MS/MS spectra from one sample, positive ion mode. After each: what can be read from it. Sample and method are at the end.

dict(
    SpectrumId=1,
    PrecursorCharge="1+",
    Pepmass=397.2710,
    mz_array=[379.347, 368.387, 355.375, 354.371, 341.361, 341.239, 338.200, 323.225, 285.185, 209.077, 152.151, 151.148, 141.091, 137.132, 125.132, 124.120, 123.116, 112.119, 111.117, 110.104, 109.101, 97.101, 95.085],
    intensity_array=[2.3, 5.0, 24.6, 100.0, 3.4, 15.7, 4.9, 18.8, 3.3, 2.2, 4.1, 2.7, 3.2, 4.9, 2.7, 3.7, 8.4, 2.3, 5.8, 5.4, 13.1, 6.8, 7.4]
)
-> Low-mass fragments fit 123.116 C9H15+, 109.101 C8H13+, 95.085 C7H11+. No formula scored well. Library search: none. Elutes at 1980 s.

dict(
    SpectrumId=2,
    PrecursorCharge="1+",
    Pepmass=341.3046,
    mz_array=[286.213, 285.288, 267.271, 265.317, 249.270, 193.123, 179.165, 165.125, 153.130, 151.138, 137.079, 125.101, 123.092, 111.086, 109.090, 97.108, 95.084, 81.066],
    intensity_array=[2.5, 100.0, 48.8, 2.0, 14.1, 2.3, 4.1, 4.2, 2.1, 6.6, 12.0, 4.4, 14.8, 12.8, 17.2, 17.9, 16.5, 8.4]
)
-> Composition C21H41O3+; not identified further. A better scan would help confirm this. Elutes at 2000 s.

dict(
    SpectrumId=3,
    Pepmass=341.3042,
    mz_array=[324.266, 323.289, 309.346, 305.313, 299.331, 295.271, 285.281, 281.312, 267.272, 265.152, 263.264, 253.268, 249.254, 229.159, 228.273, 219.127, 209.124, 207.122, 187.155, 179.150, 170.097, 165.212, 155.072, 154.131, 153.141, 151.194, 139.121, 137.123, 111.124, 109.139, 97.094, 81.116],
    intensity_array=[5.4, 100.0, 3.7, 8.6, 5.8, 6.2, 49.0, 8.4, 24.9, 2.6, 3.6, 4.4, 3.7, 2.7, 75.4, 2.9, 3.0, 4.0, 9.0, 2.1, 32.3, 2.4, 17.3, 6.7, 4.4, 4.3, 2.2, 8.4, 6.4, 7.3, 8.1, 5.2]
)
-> Composition C21H41O3+; not identified further. A better scan would help confirm this. Elutes at 1941 s.

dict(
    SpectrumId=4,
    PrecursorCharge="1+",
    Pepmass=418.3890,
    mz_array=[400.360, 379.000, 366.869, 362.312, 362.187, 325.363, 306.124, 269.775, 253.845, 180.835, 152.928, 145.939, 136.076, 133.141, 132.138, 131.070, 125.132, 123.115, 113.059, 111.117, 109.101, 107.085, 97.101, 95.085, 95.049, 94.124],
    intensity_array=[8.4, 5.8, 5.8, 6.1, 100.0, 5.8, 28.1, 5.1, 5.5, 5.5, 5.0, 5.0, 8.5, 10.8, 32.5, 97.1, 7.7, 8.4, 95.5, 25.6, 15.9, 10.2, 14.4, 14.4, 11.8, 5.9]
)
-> Low-mass fragments fit 132.138 C7H18NO+, 111.117 C8H15+, 109.101 C8H13+. No formula scored well. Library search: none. Elutes at 1958 s.

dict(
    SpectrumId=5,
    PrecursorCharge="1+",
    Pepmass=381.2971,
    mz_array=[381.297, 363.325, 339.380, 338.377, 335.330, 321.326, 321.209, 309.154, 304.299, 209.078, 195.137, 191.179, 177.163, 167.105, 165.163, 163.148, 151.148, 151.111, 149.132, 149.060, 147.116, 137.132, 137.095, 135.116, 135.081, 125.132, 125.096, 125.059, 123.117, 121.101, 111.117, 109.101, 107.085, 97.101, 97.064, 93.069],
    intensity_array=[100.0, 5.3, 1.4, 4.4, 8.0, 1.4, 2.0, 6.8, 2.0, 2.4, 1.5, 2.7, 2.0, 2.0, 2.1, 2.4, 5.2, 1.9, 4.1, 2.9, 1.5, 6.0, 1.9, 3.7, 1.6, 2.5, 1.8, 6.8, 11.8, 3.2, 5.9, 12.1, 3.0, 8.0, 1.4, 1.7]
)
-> Best ion formula, uncertain: C21H42NaO4+. Elutes at 1932 s.

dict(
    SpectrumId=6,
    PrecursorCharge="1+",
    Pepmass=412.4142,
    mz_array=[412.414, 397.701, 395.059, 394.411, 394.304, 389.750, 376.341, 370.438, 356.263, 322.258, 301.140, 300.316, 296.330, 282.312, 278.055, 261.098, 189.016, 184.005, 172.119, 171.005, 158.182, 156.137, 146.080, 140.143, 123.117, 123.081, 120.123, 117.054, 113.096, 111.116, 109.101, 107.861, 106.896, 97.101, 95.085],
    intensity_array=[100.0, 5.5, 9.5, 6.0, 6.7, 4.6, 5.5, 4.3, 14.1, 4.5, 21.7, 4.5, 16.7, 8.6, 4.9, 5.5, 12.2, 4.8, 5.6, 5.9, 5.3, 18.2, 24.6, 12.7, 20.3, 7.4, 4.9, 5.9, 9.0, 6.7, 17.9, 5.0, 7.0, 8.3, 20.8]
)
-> Low-mass fragments fit 146.080 C6H12NO3+, 123.117 C9H15+, 95.085 C7H11+. No formula scored well. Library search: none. Elutes at 1957 s.

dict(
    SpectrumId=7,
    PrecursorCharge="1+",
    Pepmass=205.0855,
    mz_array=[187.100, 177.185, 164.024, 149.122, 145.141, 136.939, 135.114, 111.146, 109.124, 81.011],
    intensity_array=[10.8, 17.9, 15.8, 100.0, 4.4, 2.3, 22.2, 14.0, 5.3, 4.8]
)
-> Composition C12H13O3+; not identified further. A better scan would help confirm this. Some main peaks are unassigned, so the spectrum may be mixed. Elutes at 1964 s.

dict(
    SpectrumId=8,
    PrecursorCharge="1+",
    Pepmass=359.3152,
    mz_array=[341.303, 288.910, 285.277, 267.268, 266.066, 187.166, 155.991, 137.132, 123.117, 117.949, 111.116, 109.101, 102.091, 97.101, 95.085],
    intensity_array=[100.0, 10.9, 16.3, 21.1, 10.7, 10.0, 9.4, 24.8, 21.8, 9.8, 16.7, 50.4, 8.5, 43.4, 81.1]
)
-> Neutral losses: H2O to 341.303. Likely the lipid MG 18:0 (C21H42O4, [M+H]+). Elutes at 1985 s.

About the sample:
Source: Homo sapiens
Acquired on: LTQ Orbitrap Velos
Preparation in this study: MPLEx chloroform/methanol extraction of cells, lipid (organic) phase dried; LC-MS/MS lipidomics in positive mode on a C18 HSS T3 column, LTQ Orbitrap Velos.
Sample metadata: treatment: mock infection (control); method: lipidomics LC-MS/MS, HSST3 column, positive mode; time: 12 h; material: primary lung fibroblasts
Dataset: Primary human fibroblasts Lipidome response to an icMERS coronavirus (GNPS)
